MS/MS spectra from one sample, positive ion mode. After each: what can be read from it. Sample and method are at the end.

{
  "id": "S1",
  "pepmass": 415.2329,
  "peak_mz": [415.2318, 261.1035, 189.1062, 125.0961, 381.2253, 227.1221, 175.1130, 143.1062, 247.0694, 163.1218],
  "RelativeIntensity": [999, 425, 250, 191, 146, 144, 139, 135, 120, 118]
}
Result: Tentative composition C21H35O8+. This ion alone may not settle the call. Eluted at 4.4 min.

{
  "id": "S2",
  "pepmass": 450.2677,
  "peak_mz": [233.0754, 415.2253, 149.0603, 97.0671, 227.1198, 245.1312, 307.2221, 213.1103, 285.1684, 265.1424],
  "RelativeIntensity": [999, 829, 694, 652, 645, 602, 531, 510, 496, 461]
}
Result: Ion formula C21H40NO9+; adduct and structure open. This scan alone may not settle the call. Eluted at 4.4 min.

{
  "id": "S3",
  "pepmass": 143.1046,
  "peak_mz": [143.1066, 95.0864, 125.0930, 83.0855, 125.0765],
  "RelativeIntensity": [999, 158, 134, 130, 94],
  "annotation": ["C8H15O2+ precursor", "C7H11+ loss of CH4O2", "", "C6H11+ loss of C2H4O2", ""]
}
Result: Tentative composition C8H15O2+. This scan alone may not settle the call. (p = 0.84). Eluted at 4.4 min.
Possible structures for C8H14O2 [M+H]+ (probability): 2,2,4,4-tetramethyloxolan-3-one, CC1(C)COC(C)(C)C1=O, p=27%; 5-methyl-3a,4,5,6,7,7a-hexahydro-1,3-benzodioxole, CC1CCC2OCOC2C1, p=10%; 2-oxabicyclo[3.3.1]nonan-5-ol, OC12CCCC(C1)OCC2, p=6%; something else, p=57%

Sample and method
Organism or sample type: Homo sapiens
Instrument: maXis
Sample: material: skin swab; extract: 80% methanol; clinical group: deceased; method: reverse phase C18, positive ESI, maXis II; treatment: decomposition of donor body outdoors
Data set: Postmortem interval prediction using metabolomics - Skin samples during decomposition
